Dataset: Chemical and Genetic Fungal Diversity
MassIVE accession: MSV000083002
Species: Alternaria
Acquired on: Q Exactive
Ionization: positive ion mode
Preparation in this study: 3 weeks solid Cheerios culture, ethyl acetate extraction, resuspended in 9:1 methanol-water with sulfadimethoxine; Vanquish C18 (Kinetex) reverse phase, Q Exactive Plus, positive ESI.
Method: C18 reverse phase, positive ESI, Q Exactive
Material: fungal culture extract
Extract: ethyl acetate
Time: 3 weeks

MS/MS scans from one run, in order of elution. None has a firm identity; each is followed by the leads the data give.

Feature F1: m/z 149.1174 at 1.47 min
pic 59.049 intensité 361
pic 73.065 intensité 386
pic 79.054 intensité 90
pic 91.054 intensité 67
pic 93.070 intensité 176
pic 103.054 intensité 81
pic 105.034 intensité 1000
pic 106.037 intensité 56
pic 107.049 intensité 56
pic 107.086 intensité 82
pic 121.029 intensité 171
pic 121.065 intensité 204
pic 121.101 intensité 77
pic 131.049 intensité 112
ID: C7H17O3+; most likely C7H16O3 as [M+H]+. No structure assigned.

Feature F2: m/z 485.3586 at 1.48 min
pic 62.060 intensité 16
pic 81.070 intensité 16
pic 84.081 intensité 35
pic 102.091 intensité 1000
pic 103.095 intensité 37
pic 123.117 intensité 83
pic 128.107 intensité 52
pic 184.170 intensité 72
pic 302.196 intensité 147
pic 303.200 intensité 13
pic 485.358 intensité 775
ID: Likely CC1(C)CC(OC(=O)CCC(=O)OC2CC(C)(C)N(CCO)C(C)(C)C2)CC(C)(C)N1CCO (C26H48N2O6, [M+H]+). Class: Piperidines. Confidence 0.72.
Candidates for C26H48N2O6 [M+H]+, with the chance of each: CC1(C)CC(OC(=O)CCC(=O)OC2CC(C)(C)N(CCO)C(C)(C)C2)CC(C)(C)N1CCO (0.72); CCON1C(C)(C)CC(OC(=O)CCC(=O)OC2CC(C)(C)N(OCC)C(C)(C)C2)CC1(C)C (0.04); something else (0.24)
Peak assignments: 102.091 C5H12NO+; 123.117 C9H15+; 128.107 C7H14NO+; 184.170 C11H22NO+; 302.196 C15H28NO5+; 485.358 C26H49N2O6+ precursor

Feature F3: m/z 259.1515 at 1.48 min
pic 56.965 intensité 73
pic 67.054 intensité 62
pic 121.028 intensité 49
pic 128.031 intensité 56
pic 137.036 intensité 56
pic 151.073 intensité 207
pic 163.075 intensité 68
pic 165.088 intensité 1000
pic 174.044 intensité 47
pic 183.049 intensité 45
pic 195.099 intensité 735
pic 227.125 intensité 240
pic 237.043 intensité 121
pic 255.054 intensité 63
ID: C9H19N6O3+; most likely C9H18N6O3 as [M+H]+. No structure assigned. Confidence 0.82.
Candidates for C9H18N6O3 [M+H]+, with the chance of each: COCNc1nc(NCOC)nc(NCOC)n1 (0.33); COCNc1nc(N)nc(N(COC)COC)n1 (0.09); 4-N,5-N,6-N-tris(methoxymethyl)triazine-4,5,6-triamine, COCNc1nnnc(NCOC)c1NCOC (0.06); something else (0.52)
Peak assignments: 67.054 C5H7+; 165.088 C6H9N6+ loss of C3H10O3; 195.099 C7H11N6O+ loss of C2H8O2; 227.125 C8H15N6O2+ loss of CH4O

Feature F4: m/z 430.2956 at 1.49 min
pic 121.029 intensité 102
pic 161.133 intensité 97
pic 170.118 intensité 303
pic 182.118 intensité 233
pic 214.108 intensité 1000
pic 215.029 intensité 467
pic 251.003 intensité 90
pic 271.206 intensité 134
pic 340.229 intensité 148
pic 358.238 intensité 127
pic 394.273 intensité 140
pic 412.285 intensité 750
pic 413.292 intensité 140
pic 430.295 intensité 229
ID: Likely CCC(C)c1c(O)c(C(=O)C2C3C(C)CC(C)CC3C=CC2C2(C)OC2C)c(O)n1C (C26H39NO4, [M+H]+). Confidence 0.71.
Candidates for C26H39NO4 [M+H]+, with the chance of each: CCC(C)c1c(O)c(C(=O)C2C3C(C)CC(C)CC3C=CC2C2(C)OC2C)c(O)n1C (0.71); C=C(C(C)O)C1C=CC2CC(C)CC(C)C2C1C(O)=C1C(=O)C(C(C)CC)N(C)C1=O (0.08); CC1=CC2CC(C)CC(C)C2C(C(=O)C2=C(O)C(C(C)C)N(C)C2=O)C1C1(C)OC1C (0.03); something else (0.18)
Peak assignments: 121.029 C7H5O2+; 161.133 C12H17+; 170.118 C9H16NO2+; 182.118 C10H16NO2+; 214.108 C10H16NO4+; 271.206 C19H27O+; 358.238 C22H32NO3+ loss of C4H8O; 394.273 C26H36NO2+ loss of 2 H2O; 412.285 C26H38NO3+ loss of H2O; 413.292 C26H39NO3+•; 430.295 C26H40NO4+ precursor

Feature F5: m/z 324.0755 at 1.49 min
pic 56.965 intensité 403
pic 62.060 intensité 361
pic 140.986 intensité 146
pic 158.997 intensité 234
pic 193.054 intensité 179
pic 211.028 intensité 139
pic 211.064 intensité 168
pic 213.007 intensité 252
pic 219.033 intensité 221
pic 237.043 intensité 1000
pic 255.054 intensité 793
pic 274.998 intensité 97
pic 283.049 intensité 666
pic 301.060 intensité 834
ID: Reads as metal adduct ion. Confidence 0.71.

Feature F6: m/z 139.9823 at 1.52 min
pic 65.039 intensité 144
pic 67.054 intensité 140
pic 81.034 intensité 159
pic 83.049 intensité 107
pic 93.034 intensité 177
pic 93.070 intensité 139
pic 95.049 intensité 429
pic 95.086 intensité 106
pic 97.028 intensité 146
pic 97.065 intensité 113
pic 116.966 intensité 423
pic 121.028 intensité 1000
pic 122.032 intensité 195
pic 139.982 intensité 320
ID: Unknown.

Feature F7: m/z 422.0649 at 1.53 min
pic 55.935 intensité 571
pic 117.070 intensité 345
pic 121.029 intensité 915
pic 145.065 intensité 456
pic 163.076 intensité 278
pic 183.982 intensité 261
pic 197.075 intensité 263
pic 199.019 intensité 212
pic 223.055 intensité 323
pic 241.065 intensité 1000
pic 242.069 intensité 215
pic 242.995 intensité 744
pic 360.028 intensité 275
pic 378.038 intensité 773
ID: Formula candidates: C17H16N3O8S+, score 0.58. The first would be C17H15N3O8S as [M+H]+. Under C17H16N3O8S+: assigned ions: 378.038 C15H12N3O7S+, 360.028 C15H10N3O6S+, 163.076 C10H11O2+, 145.065 C10H9O+, 121.029 C7H5O2+, 117.070 C9H9+.

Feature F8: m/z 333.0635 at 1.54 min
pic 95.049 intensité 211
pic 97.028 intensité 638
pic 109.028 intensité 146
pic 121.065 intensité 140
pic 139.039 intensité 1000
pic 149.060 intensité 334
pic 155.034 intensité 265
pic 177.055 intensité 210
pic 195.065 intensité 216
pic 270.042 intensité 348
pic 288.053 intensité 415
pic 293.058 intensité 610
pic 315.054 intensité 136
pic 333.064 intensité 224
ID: Reads as calcium adduct ion (CaC15H17O6+). Confidence 0.53.

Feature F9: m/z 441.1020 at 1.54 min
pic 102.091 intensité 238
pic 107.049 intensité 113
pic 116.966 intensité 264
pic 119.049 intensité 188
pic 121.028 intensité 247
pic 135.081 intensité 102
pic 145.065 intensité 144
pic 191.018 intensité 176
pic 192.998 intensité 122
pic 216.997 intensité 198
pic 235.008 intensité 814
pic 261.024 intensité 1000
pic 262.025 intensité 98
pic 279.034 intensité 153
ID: Reads as metal adduct ion. Confidence 0.51.

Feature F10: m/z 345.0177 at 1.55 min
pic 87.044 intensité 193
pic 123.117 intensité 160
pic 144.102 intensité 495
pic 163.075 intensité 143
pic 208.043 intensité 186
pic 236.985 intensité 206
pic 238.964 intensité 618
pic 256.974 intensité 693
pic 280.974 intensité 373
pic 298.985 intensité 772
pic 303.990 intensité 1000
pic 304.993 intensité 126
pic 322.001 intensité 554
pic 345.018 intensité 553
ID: Reads as inorganic or metal-containing ion. Confidence 0.80.

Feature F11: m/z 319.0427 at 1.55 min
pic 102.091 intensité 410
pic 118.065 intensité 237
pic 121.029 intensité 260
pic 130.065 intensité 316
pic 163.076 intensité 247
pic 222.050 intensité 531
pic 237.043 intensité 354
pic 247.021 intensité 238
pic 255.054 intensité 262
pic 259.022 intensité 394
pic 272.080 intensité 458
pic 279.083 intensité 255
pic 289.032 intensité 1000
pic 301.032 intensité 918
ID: C13H12NaO8+; most likely C13H12O8 as [M+Na]+. No structure assigned. Confidence 0.75.
Peak assignments: 121.029 C7H5O2+; 163.076 C10H11O2+; 247.021 C10H8NaO6+ loss of C3H4O2; 259.022 C11H8NaO6+ loss of C2H4O2; 289.032 C12H10NaO7+ loss of CH2O; 301.032 C13H10NaO7+ loss of H2O

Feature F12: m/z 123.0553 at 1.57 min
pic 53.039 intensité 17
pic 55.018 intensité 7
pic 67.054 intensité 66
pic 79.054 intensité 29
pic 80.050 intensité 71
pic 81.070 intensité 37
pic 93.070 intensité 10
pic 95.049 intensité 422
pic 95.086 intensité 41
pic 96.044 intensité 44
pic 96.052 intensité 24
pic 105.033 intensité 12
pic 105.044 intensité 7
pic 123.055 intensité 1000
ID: Ion formula C6H7N2O+; adduct and structure open.

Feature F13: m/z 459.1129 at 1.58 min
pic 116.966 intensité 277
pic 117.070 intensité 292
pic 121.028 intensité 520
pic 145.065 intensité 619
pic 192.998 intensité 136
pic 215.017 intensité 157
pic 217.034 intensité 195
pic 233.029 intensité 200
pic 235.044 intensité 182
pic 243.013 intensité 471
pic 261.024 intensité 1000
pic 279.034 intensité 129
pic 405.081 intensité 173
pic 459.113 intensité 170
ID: Reads as calcium adduct ion (CaC14H26N3O10Na+). Confidence 0.61.

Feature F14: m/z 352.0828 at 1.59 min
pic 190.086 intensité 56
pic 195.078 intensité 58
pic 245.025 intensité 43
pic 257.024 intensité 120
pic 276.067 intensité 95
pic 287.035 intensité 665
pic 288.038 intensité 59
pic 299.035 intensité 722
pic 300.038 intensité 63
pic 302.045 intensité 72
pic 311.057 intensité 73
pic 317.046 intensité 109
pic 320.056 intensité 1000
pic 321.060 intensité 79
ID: Tentatively CC(=O)Nc1ccc(C(O)C(CO)NC(=O)C(Cl)Cl)cc1 or a related isomer (C13H16Cl2N2O4, [M+NH4]+). This scan alone may not settle the call. Confidence 0.50.
Candidates for C13H16Cl2N2O4 [M+NH4]+, with the chance of each: CC(=O)Nc1ccc(C(O)C(CO)NC(=O)C(Cl)Cl)cc1 (0.31); something else (0.69)
Peak assignments: 190.086 C11H12NO2+; 195.078 C8H16ClO3+; 245.025 C10H11Cl2N2O+; 257.024 C11H11Cl2N2O+ loss of C2H9NO3; 276.067 C11H16Cl2N3O+ loss of C2H4O3; 287.035 C12H13Cl2N2O2+ loss of CH7NO2; 299.035 C13H13Cl2N2O2+ loss of 2 H2O + NH3; 302.045 C12H14Cl2N3O2+ loss of CH6O2; 311.057 C11H17Cl2N2O4+ loss of C2H3N; 317.046 C13H15Cl2N2O3+ loss of H2O + NH3; 320.056 C12H16Cl2N3O3+ loss of CH4O

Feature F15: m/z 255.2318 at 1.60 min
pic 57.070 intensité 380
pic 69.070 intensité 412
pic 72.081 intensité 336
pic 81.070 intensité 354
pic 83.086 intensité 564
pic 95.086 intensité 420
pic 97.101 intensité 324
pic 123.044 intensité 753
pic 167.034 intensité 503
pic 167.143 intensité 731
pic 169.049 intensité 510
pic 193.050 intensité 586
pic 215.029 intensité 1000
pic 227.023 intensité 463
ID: C16H31O2+; most likely C16H30O2 as [M+H]+. No structure assigned.

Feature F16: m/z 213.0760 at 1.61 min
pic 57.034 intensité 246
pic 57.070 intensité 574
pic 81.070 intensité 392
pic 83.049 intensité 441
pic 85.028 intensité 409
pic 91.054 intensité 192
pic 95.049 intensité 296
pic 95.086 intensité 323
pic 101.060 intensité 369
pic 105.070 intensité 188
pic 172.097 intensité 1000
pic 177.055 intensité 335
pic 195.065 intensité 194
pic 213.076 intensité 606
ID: Ion formula C10H13O5+; adduct and structure open. Confidence 0.93.
Peak assignments: 57.034 C3H5O+; 57.070 C4H9+; 81.070 C6H9+; 83.049 C5H7O+; 85.028 C4H5O2+; 91.054 C7H7+; 95.049 C6H7O+; 95.086 C7H11+; 101.060 C5H9O2+; 105.070 C8H9+; 177.055 C10H9O3+ loss of 2 H2O; 195.065 C10H11O4+ loss of H2O; 213.076 C10H13O5+ precursor

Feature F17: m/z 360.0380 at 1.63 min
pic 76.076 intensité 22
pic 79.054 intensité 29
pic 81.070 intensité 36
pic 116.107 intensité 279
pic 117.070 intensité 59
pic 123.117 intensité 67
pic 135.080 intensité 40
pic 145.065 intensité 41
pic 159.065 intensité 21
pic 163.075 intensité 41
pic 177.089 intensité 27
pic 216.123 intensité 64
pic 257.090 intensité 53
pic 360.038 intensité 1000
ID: Formula candidates: C12H17ClNNaO6P+, score 0.13. By mass alone: 159.065 C7H11O4+, 135.080 C9H11O+, 123.117 C9H15+, 117.070 C9H9+, 116.107 C6H14NO+, 81.070 C6H9+, 79.054 C6H7+, 76.076 C3H10NO+.

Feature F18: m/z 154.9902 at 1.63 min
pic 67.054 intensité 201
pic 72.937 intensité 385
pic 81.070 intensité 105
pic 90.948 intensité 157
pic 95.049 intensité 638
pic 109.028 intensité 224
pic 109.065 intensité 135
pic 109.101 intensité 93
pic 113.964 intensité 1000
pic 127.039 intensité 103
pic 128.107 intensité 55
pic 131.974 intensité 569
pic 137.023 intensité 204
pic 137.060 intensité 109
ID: Reads as iron adduct ion (FeC4H7N2O+). This scan alone may not settle the call. Confidence 0.91.

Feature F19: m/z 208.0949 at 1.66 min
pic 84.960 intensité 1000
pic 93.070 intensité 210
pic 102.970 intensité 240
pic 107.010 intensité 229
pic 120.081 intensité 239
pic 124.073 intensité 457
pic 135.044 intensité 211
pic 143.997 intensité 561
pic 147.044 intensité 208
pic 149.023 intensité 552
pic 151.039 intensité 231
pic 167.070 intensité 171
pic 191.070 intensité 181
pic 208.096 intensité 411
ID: Ion formula C9H15NNaO3+; adduct and structure open. This ion alone may not settle the call.

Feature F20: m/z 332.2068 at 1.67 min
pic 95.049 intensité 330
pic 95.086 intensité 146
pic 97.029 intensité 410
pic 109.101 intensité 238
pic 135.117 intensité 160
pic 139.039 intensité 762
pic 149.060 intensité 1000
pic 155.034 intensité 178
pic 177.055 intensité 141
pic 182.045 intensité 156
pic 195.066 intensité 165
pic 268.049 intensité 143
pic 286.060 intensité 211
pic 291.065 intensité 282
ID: C16H30NO6+; most likely C16H26O6 as [M+NH4]+. No structure assigned. Confidence 0.74.
Peak assignments: 95.049 C6H7O+; 95.086 C7H11+; 97.029 C5H5O2+; 109.101 C8H13+; 135.117 C10H15+; 139.039 C7H7O3+; 149.060 C9H9O2+; 155.034 C7H7O4+; 177.055 C10H9O3+; 182.045 C8H8NO4+

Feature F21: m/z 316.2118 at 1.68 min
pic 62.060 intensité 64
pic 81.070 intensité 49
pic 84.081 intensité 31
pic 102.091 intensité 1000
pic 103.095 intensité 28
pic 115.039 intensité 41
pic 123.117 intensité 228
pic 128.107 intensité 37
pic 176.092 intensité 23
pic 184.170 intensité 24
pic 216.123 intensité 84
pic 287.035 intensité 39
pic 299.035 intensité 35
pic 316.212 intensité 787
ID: C16H30NO5+; most likely C16H29NO5 as [M+H]+. No structure assigned. Class: Fatty Acyls. Confidence 0.90.
Candidates for C16H29NO5 [M+H]+, with the chance of each: COC(=O)CCC(=O)OCCN1C(C)(C)CC(O)CC1(C)C (0.11); CC1(C)CC(OC(=O)CCCC(=O)O)CC(C)(C)N1CCO (in silico) (0.03); COC(=O)CCC(=O)OC1CC(C)(C)N(CCO)C(C)(C)C1 (in silico) (0.03); something else (0.83)
Peak assignments: 62.060 C2H8NO+; 81.070 C6H9+; 102.091 C5H12NO+; 115.039 C5H7O3+; 123.117 C9H15+; 216.123 C10H18NO4+; 316.212 C16H30NO5+ precursor

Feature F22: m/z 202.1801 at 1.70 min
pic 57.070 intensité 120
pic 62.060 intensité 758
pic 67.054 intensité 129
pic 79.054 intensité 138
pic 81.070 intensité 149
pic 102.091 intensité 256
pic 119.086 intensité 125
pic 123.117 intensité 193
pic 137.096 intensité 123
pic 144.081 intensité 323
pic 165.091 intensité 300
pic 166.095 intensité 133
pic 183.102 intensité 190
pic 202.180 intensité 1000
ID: C11H24NO2+; most likely C11H23NO2 as [M+H]+. No structure assigned. This scan alone may not settle the call. Confidence 0.78.
Candidates for C11H23NO2 [M+H]+, with the chance of each: 4-Hydroxy-1-(2-hydroxyethyl)-2,2,6,6-tetramethylpiperidine, CC1(C)CC(O)CC(C)(C)N1CCO (0.25); N-(2-hydroxyethyl)nonanamide, CCCCCCCCC(=O)NCCO (0.25); N-(2-hydroxyethyl)-7-methyloctanamide, CC(C)CCCCCC(=O)NCCO (0.07); something else (0.43)
Peak assignments: 57.070 C4H9+; 62.060 C2H8NO+; 67.054 C5H7+; 79.054 C6H7+; 81.070 C6H9+; 102.091 C5H12NO+; 123.117 C9H15+ loss of C2H9NO2; 202.180 C11H24NO2+ precursor

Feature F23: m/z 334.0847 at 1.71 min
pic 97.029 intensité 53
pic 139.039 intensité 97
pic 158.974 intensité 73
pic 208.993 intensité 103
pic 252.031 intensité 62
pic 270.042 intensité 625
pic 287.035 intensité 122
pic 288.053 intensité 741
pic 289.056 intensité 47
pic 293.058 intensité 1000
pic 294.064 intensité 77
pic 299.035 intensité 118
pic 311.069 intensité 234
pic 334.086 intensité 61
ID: By mass alone: 139.039 C7H7O3+, 97.029 C5H5O2+.

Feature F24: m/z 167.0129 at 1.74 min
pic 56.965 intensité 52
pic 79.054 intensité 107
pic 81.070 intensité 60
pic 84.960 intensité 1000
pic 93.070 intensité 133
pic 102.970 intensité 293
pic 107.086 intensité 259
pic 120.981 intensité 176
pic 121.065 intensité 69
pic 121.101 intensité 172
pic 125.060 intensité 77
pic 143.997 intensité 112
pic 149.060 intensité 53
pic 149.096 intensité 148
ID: Reads as calcium adduct ion (CaC5H7N2O2+). This scan alone may not settle the call. Confidence 0.87.

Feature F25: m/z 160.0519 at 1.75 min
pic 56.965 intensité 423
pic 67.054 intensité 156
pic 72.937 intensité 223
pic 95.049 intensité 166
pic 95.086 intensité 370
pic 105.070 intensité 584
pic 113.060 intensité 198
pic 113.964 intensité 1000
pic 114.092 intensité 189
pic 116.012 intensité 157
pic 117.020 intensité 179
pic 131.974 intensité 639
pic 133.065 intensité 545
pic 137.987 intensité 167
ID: By mass alone: 95.086 C7H11+, 95.049 C6H7O+, 67.054 C5H7+.

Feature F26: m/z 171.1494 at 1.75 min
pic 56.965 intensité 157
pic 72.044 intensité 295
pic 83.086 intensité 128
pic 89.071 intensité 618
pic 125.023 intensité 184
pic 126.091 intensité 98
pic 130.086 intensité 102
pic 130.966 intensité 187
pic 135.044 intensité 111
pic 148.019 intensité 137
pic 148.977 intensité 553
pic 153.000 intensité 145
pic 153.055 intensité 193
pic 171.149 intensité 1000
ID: Tentatively 3-Cyclohexyl-1,1-dimethylurea, CN(C)C(=O)NC1CCCCC1 or a related isomer (C9H18N2O, [M+H]+).

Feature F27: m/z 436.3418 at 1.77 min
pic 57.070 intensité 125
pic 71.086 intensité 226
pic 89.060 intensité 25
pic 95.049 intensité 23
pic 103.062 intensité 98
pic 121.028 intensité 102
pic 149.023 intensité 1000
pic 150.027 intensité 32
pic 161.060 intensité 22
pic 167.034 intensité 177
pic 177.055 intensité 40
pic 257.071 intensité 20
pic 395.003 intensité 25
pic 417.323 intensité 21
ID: C26H46NO4+; most likely C26H42O4 as [M+NH4]+. No structure assigned. Class: Benzene and substituted derivatives. Confidence 0.90.
Candidates for C26H42O4 [M+NH4]+, with the chance of each: Dinonyl phthalate, CCCCCCCCCOC(=O)c1ccccc1C(=O)OCCCCCCCCC (0.11); Octyl decyl phthalate, CCCCCCCCCCOC(=O)c1ccccc1C(=O)OCCCCCCCC (0.05); 1-O-heptyl 2-O-undecyl benzene-1,2-dicarboxylate, CCCCCCCCCCCOC(=O)c1ccccc1C(=O)OCCCCCCC (0.04); bis(2-ethylheptyl) benzene-1,2-dicarboxylate, CCCCCC(CC)COC(=O)c1ccccc1C(=O)OCC(CC)CCCCC (0.03); something else (0.77)
Peak assignments: 57.070 C4H9+; 71.086 C5H11+; 121.028 C7H5O2+; 149.023 C8H5O3+; 167.034 C8H7O4+; 177.055 C10H9O3+

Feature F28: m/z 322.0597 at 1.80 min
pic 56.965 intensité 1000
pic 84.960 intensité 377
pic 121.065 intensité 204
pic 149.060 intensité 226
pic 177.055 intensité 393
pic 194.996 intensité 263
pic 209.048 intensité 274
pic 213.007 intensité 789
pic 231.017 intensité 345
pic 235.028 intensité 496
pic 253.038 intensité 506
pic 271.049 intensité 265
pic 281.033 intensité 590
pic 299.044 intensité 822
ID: Reads as calcium adduct ion (CaC13H16NO6+). Confidence 0.72.

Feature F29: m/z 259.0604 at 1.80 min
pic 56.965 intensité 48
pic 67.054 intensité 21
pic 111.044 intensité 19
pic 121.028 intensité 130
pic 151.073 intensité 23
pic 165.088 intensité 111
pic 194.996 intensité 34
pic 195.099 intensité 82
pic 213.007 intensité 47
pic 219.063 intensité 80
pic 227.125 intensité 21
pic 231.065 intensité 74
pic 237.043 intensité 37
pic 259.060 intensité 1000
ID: Ion formula C14H11O5+; adduct and structure open. This scan alone may not settle the call.
